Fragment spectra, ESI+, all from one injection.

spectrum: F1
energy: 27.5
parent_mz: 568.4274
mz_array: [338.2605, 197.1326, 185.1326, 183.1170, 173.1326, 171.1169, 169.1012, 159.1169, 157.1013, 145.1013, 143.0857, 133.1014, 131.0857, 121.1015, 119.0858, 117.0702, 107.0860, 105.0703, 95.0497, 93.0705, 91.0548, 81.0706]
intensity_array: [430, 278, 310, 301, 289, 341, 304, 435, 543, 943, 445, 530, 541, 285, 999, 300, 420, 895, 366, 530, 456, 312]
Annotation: Small ions: 173.1326 C13H17+, 171.1169 C13H15+, 169.1012 C13H13+, 159.1169 C12H15+, 157.1013 C12H13+, 145.1013 C11H13+, 143.0857 C11H11+, 133.1014 C10H13+, 131.0857 C10H11+, 121.1015 C9H13+, 119.0858 C9H11+, 117.0702 C9H9+, 107.0860 C8H11+, 105.0703 C8H9+, 95.0497 C6H7O+, 93.0705 C7H9+, 91.0548 C7H7+. Commonly read as 91.0548 (benzyl or tropylium), though other structures fit. No confident formula. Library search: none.

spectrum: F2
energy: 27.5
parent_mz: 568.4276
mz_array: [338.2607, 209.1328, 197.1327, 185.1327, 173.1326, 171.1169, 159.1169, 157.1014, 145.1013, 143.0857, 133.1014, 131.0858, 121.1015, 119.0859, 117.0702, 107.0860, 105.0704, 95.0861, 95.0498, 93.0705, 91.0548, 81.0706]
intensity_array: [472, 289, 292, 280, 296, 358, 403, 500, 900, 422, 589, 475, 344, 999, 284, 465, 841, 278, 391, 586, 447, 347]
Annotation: Small ions: 173.1326 C13H17+, 171.1169 C13H15+, 159.1169 C12H15+, 157.1014 C12H13+, 145.1013 C11H13+, 143.0857 C11H11+, 133.1014 C10H13+, 131.0858 C10H11+, 121.1015 C9H13+, 119.0859 C9H11+, 117.0702 C9H9+, 107.0860 C8H11+, 105.0704 C8H9+, 95.0861 C7H11+, 95.0498 C6H7O+, 93.0705 C7H9+, 91.0548 C7H7+. Commonly read as 91.0548 (benzyl or tropylium), though other structures fit. No confident formula. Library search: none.

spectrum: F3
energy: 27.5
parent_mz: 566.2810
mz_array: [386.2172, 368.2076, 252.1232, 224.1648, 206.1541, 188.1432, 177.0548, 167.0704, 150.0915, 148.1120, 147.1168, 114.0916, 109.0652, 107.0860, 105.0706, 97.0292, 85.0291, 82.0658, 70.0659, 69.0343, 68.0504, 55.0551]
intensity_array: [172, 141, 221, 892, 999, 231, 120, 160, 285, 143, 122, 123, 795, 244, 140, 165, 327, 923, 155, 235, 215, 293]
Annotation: C25H44NO13+; most likely C25H43NO13 as [M+H]+. No structure assigned. (p = 0.81).
Assigned peaks: 55.0551: C4H7+; 68.0504: C4H6N+; 69.0343: C4H5O+; 70.0659: C4H8N+; 82.0658: C5H8N+; 85.0291: C4H5O2+; 97.0292: C5H5O2+; 105.0706: C8H9+; 107.0860: C8H11+; 109.0652: C7H9O+; 114.0916: C6H12NO+; 147.1168: C11H15+; 148.1120: C10H14N+; 150.0915: C9H12NO+; 167.0704: C9H11O3+; 177.0548: C10H9O3+; 188.1432: C13H18N+; 206.1541: C13H20NO+; 224.1648: C13H22NO2+; 252.1232: C13H18NO4+; 368.2076: C19H30NO6+ (C6H14O7 lost); 386.2172: C19H32NO7+ (C6H12O6 lost)

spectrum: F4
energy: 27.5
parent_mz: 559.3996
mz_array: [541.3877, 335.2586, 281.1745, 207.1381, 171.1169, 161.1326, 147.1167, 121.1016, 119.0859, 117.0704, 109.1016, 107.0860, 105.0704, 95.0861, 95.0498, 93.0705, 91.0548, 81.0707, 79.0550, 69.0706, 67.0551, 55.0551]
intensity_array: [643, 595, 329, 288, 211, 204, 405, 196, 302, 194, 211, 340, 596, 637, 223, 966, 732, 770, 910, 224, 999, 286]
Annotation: Tentative composition C34H55O6+. (p = 0.81).
Assigned peaks: 55.0551: C4H7+; 67.0551: C5H7+; 69.0706: C5H9+; 79.0550: C6H7+; 81.0707: C6H9+; 91.0548: C7H7+; 93.0705: C7H9+; 95.0498: C6H7O+; 95.0861: C7H11+; 105.0704: C8H9+; 107.0860: C8H11+; 109.1016: C8H13+; 117.0704: C9H9+; 119.0859: C9H11+; 121.1016: C9H13+; 147.1167: C11H15+; 161.1326: C12H17+; 171.1169: C13H15+; 207.1381: C13H19O2+; 281.1745: C16H25O4+; 335.2586: C21H35O3+

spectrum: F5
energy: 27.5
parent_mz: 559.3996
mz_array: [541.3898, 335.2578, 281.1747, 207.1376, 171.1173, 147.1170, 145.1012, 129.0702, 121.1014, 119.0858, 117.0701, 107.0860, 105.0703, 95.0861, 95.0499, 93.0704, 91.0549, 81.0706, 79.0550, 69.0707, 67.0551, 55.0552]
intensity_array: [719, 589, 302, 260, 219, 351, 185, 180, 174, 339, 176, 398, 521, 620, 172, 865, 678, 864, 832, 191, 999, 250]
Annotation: Tentative composition C34H55O6+. (p = 0.81).
Assigned peaks: 55.0552: C4H7+; 67.0551: C5H7+; 69.0707: C5H9+; 79.0550: C6H7+; 81.0706: C6H9+; 91.0549: C7H7+; 93.0704: C7H9+; 95.0499: C6H7O+; 95.0861: C7H11+; 105.0703: C8H9+; 107.0860: C8H11+; 117.0701: C9H9+; 119.0858: C9H11+; 121.1014: C9H13+; 129.0702: C10H9+; 145.1012: C11H13+; 147.1170: C11H15+; 171.1173: C13H15+; 207.1376: C13H19O2+; 281.1747: C16H25O4+; 541.3898: C34H53O5+ (H2O lost)

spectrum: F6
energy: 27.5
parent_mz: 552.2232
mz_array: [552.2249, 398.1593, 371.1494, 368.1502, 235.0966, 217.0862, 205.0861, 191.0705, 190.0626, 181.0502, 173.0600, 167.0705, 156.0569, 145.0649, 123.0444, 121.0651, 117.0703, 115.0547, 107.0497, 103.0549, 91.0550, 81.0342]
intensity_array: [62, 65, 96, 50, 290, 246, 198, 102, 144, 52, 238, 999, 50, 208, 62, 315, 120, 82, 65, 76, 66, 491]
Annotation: Tentative composition C30H34NO9+. (p = 0.67).
Assigned peaks: 81.0342: C5H5O+; 91.0550: C7H7+; 103.0549: C8H7+; 107.0497: C7H7O+; 115.0547: C9H7+; 117.0703: C9H9+; 121.0651: C8H9O+; 123.0444: C7H7O2+; 145.0649: C10H9O+; 167.0705: C9H11O3+; 173.0600: C11H9O2+; 181.0502: C9H9O4+; 190.0626: C11H10O3+•; 191.0705: C11H11O3+; 205.0861: C12H13O3+; 217.0862: C13H13O3+; 235.0966: C13H15O4+; 368.1502: C21H22NO5+ (C9H12O4 lost); 371.1494: C21H23O6+ (C9H11NO3 lost); 552.2249: C30H34NO9+ (precursor)

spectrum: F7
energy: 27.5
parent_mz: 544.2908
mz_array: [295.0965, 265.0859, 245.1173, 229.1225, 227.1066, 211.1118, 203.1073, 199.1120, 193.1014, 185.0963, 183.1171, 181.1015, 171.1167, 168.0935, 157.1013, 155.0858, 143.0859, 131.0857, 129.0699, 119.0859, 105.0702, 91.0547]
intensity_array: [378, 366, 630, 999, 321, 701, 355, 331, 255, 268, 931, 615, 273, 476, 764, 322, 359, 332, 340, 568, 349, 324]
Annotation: Tentative composition C30H42NO8+. (p = 0.74).
Assigned peaks: 91.0547: C7H7+; 105.0702: C8H9+; 119.0859: C9H11+; 129.0699: C10H9+; 131.0857: C10H11+; 143.0859: C11H11+; 155.0858: C12H11+; 157.1013: C12H13+; 168.0935: C13H12+•; 171.1167: C13H15+; 181.1015: C14H13+; 183.1171: C14H15+; 185.0963: C13H13O+; 193.1014: C15H13+; 199.1120: C14H15O+; 203.1073: C13H15O2+; 211.1118: C15H15O+; 227.1066: C15H15O2+; 229.1225: C15H17O2+; 245.1173: C15H17O3+; 265.0859: C17H13O3+; 295.0965: C18H15O4+

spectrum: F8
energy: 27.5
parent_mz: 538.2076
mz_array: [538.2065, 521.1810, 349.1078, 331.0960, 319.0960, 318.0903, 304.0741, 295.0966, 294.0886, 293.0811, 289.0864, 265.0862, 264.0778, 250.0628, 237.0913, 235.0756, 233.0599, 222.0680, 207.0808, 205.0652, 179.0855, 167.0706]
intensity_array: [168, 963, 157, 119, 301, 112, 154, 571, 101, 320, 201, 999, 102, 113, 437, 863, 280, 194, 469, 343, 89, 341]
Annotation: Mass differences fit NH3 to 521.1810. Small ions: 167.0706 C9H11O3+. No confident formula. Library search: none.

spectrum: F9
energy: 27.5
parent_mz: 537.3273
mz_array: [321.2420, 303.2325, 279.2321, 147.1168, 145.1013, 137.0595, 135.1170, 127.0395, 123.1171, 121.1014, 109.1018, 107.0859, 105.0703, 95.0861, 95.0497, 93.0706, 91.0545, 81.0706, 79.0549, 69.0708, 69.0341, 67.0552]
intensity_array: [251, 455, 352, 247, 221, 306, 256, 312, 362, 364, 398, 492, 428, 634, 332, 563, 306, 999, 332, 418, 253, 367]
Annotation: Small ions: 147.1168 C11H15+, 145.1013 C11H13+, 135.1170 C10H15+, 127.0395 C6H7O3+, 123.1171 C9H15+, 121.1014 C9H13+, 109.1018 C8H13+, 107.0859 C8H11+, 105.0703 C8H9+, 95.0861 C7H11+, 95.0497 C6H7O+, 93.0706 C7H9+, 91.0545 C7H7+, 69.0341 C4H5O+. Commonly read as 91.0545 (benzyl or tropylium), though other structures fit. No confident formula. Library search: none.

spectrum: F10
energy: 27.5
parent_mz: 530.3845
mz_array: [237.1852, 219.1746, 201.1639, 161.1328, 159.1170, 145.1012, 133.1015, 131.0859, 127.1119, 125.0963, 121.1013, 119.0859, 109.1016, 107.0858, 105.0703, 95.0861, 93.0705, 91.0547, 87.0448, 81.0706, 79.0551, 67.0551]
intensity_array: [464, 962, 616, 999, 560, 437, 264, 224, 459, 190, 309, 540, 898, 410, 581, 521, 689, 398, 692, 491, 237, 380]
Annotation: C32H52NO5+; most likely C32H48O5 as [M+NH4]+. No structure assigned. (p = 0.82).
Assigned peaks: 67.0551: C5H7+; 79.0551: C6H7+; 81.0706: C6H9+; 87.0448: C4H7O2+; 91.0547: C7H7+; 93.0705: C7H9+; 95.0861: C7H11+; 105.0703: C8H9+; 107.0858: C8H11+; 109.1016: C8H13+; 119.0859: C9H11+; 121.1013: C9H13+; 125.0963: C8H13O+; 127.1119: C8H15O+; 131.0859: C10H11+; 133.1015: C10H13+; 145.1012: C11H13+; 159.1170: C12H15+; 161.1328: C12H17+; 201.1639: C15H21+; 219.1746: C15H23O+; 237.1852: C15H25O2+

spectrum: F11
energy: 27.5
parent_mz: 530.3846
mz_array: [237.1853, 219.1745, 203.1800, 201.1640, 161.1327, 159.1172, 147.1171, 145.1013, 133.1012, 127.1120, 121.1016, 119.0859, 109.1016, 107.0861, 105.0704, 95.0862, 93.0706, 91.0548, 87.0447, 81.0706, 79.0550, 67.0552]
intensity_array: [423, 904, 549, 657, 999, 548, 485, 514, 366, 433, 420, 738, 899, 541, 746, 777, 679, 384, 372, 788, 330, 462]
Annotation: C32H52NO5+; most likely C32H48O5 as [M+NH4]+. No structure assigned. (p = 0.82).
Assigned peaks: 67.0552: C5H7+; 79.0550: C6H7+; 81.0706: C6H9+; 87.0447: C4H7O2+; 91.0548: C7H7+; 93.0706: C7H9+; 95.0862: C7H11+; 105.0704: C8H9+; 107.0861: C8H11+; 109.1016: C8H13+; 119.0859: C9H11+; 121.1016: C9H13+; 127.1120: C8H15O+; 133.1012: C10H13+; 145.1013: C11H13+; 147.1171: C11H15+; 159.1172: C12H15+; 161.1327: C12H17+; 201.1640: C15H21+; 203.1800: C15H23+; 219.1745: C15H23O+; 237.1853: C15H25O2+

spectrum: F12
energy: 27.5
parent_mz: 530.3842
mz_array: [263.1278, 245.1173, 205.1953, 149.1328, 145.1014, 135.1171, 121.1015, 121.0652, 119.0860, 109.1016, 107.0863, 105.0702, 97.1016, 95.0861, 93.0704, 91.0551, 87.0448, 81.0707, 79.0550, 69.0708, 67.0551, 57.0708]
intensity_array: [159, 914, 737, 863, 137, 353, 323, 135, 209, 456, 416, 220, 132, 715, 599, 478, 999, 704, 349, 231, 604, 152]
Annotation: Small ions: 149.1328 C11H17+, 145.1014 C11H13+, 135.1171 C10H15+, 121.1015 C9H13+, 121.0652 C8H9O+, 119.0860 C9H11+, 109.1016 C8H13+, 105.0702 C8H9+, 97.1016 C7H13+, 95.0861 C7H11+, 93.0704 C7H9+. No confident formula. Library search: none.

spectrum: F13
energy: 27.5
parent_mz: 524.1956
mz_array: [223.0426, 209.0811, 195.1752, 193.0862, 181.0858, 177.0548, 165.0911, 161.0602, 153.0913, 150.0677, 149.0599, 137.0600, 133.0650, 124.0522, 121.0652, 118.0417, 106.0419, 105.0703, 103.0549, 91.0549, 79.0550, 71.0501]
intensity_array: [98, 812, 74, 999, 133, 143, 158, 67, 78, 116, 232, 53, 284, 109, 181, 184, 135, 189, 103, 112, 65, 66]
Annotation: Tentative composition C25H34NO9S+. (p = 0.63).
Assigned peaks: 71.0501: C4H7O+; 79.0550: C6H7+; 91.0549: C7H7+; 103.0549: C8H7+; 105.0703: C8H9+; 106.0419: C7H6O+•; 118.0417: C8H6O+•; 121.0652: C8H9O+; 124.0522: C7H8O2+•; 133.0650: C9H9O+; 137.0600: C8H9O2+; 149.0599: C9H9O2+; 150.0677: C9H10O2+•; 153.0913: C9H13O2+; 161.0602: C10H9O2+; 165.0911: C10H13O2+; 177.0548: C10H9O3+; 181.0858: C10H13O3+; 193.0862: C11H13O3+; 195.1752: C13H23O+; 209.0811: C11H13O4+; 223.0426: C11H11O3S+

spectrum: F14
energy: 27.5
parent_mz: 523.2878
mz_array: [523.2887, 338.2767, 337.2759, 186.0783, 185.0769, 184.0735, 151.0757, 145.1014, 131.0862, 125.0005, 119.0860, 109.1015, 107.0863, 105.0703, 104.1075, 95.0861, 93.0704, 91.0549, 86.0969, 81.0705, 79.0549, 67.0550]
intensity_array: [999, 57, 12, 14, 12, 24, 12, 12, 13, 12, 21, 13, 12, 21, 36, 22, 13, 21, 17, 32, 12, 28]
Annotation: Small ions: 151.0757 C9H11O2+, 145.1014 C11H13+, 131.0862 C10H11+, 119.0860 C9H11+, 109.1015 C8H13+, 105.0703 C8H9+, 104.1075 C5H14NO+, 95.0861 C7H11+, 93.0704 C7H9+, 91.0549 C7H7+, 86.0969 C5H12N+, 81.0705 C6H9+. Commonly read as 104.1075 (choline), 91.0549 (benzyl or tropylium), though other structures fit. No confident formula. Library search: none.

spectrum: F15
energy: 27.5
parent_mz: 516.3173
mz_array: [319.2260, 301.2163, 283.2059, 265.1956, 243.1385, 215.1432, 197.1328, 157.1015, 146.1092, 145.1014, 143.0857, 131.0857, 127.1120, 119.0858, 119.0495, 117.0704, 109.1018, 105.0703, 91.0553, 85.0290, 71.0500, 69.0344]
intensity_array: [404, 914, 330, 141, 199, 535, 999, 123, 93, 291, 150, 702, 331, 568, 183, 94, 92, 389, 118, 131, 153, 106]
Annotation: C26H46NO9+; most likely C26H42O9 as [M+NH4]+. No structure assigned. (p = 0.80).
Assigned peaks: 69.0344: C4H5O+; 71.0500: C4H7O+; 85.0290: C4H5O2+; 91.0553: C7H7+; 105.0703: C8H9+; 109.1018: C8H13+; 117.0704: C9H9+; 119.0495: C8H7O+; 119.0858: C9H11+; 127.1120: C8H15O+; 131.0857: C10H11+; 143.0857: C11H11+; 145.1014: C11H13+; 157.1015: C12H13+; 197.1328: C15H17+; 215.1432: C15H19O+; 243.1385: C16H19O2+; 265.1956: C20H25+; 283.2059: C20H27O+

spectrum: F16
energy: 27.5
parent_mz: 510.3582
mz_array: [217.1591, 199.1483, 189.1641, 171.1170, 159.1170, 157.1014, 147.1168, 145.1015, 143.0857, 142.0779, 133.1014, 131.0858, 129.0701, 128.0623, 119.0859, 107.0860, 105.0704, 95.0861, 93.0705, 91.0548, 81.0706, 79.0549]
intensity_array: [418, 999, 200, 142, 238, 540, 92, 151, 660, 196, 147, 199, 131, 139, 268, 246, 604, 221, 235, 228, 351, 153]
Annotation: C32H48NO4+; most likely C32H44O4 as [M+NH4]+. No structure assigned. Class: Prenol lipids. (p = 0.87).
Assigned peaks: 79.0549: C6H7+; 81.0706: C6H9+; 91.0548: C7H7+; 93.0705: C7H9+; 95.0861: C7H11+; 105.0704: C8H9+; 107.0860: C8H11+; 119.0859: C9H11+; 128.0623: C10H8+•; 129.0701: C10H9+; 131.0858: C10H11+; 133.1014: C10H13+; 142.0779: C11H10+•; 143.0857: C11H11+; 145.1015: C11H13+; 147.1168: C11H15+; 157.1014: C12H13+; 159.1170: C12H15+; 171.1170: C13H15+; 189.1641: C14H21+; 199.1483: C15H19+; 217.1591: C15H21O+

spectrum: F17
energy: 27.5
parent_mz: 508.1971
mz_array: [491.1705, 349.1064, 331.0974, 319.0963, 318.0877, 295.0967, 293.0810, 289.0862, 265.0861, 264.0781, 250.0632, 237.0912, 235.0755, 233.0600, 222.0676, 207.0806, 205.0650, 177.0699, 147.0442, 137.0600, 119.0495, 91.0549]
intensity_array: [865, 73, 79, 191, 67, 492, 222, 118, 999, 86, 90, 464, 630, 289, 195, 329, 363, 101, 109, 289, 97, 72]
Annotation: Tentative composition C28H30NO8+. (p = 0.78).
Assigned peaks: 91.0549: C7H7+; 119.0495: C8H7O+; 137.0600: C8H9O2+; 147.0442: C9H7O2+; 177.0699: C14H9+; 205.0650: C15H9O+; 207.0806: C15H11O+; 222.0676: C15H10O2+•; 233.0600: C16H9O2+; 235.0755: C16H11O2+; 237.0912: C16H13O2+; 265.0861: C17H13O3+; 289.0862: C19H13O3+; 293.0810: C18H13O4+; 295.0967: C18H15O4+; 319.0963: C20H15O4+ (C8H15NO4 lost); 331.0974: C21H15O4+ (C7H15NO4 lost); 491.1705: C28H27O8+ (NH3 lost)

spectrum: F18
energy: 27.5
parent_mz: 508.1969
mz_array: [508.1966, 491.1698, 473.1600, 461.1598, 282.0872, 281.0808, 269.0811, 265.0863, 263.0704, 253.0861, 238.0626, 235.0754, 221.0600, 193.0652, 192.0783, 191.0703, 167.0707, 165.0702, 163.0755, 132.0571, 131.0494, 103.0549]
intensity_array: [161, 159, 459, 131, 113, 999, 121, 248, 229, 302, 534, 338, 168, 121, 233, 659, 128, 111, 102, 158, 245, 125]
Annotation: Mass differences fit H2O + NH3 to 473.1600. Formula candidates: C28H30NO8+ (score 0.87, explains 93%); C20H34N3O10S+ (score 0.12, explains 97%). If C28H30NO8+: peaks explained: 473.1600 C28H25O7+, 461.1598 C27H25O7+, 281.0808 C17H13O4+, 269.0811 C16H13O4+, 265.0863 C17H13O3+, 263.0704 C17H11O3+, 253.0861 C16H13O3+, 235.0754 C16H11O2+, 221.0600 C15H9O2+, 193.0652 C14H9O+, 191.0703 C11H11O3+, 167.0707 C9H11O3+, 165.0702 C13H9+, 163.0755 C10H11O2+, 131.0494 C9H7O+, 103.0549 C8H7+. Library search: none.

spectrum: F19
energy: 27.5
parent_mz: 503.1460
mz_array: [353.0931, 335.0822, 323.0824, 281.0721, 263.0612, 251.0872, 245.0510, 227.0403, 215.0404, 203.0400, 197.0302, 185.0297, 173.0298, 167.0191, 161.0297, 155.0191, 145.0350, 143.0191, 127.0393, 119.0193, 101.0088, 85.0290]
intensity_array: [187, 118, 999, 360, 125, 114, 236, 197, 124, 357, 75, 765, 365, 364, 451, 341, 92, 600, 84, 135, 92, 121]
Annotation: Mass differences fit C6H12O6 to 323.0824. Small ions: 127.0393 C6H7O3+, 85.0290 C4H5O2+. Formula candidates: C22H28N2NaO8S+ (score 0.15, explains 96%). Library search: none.

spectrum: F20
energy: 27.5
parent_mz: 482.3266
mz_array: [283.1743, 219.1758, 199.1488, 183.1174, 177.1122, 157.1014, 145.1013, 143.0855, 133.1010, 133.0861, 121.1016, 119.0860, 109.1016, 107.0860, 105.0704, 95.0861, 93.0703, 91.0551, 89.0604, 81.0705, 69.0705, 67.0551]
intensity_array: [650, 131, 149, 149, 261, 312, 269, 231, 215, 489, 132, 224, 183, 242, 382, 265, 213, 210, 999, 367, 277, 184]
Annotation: Small ions: 157.1014 C12H13+, 145.1013 C11H13+, 143.0855 C11H11+, 133.0861 C6H13O3+, 121.1016 C9H13+, 119.0860 C9H11+, 109.1016 C8H13+, 107.0860 C8H11+, 105.0704 C8H9+, 95.0861 C7H11+, 93.0703 C7H9+, 89.0604 C4H9O2+, 81.0705 C6H9+. Commonly read as 133.0861 (polyethylene glycol unit), 89.0604 (polyethylene glycol unit), though other structures fit. No confident formula. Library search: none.

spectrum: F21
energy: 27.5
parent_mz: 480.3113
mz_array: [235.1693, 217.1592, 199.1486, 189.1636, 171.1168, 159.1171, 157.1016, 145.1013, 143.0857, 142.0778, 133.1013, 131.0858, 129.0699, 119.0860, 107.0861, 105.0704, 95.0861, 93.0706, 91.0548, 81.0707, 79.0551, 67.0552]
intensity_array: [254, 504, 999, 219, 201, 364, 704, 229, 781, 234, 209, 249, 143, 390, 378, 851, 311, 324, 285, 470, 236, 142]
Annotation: Formula candidates: C30H42NO4+ (score 0.82, explains 87%). If C30H42NO4+: assigned ions: 235.1693 C15H23O2+, 217.1592 C15H21O+, 199.1486 C15H19+, 189.1636 C14H21+, 171.1168 C13H15+, 159.1171 C12H15+, 157.1016 C12H13+, 145.1013 C11H13+, 143.0857 C11H11+, 133.1013 C10H13+, 131.0858 C10H11+, 129.0699 C10H9+, 119.0860 C9H11+, 107.0861 C8H11+, 105.0704 C8H9+, 95.0861 C7H11+, 93.0706 C7H9+, 91.0548 C7H7+, 81.0707 C6H9+, 79.0551 C6H7+, 67.0552 C5H7+. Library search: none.

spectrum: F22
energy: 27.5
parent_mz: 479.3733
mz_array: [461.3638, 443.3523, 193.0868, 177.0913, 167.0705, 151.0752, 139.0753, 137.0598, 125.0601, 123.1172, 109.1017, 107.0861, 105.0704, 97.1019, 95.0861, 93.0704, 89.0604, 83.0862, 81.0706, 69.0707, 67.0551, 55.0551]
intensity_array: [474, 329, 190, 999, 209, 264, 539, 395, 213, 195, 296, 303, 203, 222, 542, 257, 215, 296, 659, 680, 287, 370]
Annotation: C29H51O5+; most likely C29H50O5 as [M+H]+. No structure assigned. (p = 0.82).
Assigned peaks: 55.0551: C4H7+; 67.0551: C5H7+; 69.0707: C5H9+; 81.0706: C6H9+; 83.0862: C6H11+; 93.0704: C7H9+; 95.0861: C7H11+; 97.1019: C7H13+; 105.0704: C8H9+; 107.0861: C8H11+; 109.1017: C8H13+; 123.1172: C9H15+; 125.0601: C7H9O2+; 137.0598: C8H9O2+; 139.0753: C8H11O2+; 151.0752: C9H11O2+; 167.0705: C9H11O3+; 177.0913: C11H13O2+; 193.0868: C11H13O3+; 443.3523: C29H47O3+ (2 H2O lost); 461.3638: C29H49O4+ (H2O lost)

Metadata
Source given for the study: Laurus nobilis
Mass spectrometer: Q Exactive
Project: Reference metabolome of Laurus nobilis, several tissues, redundant spectra removed
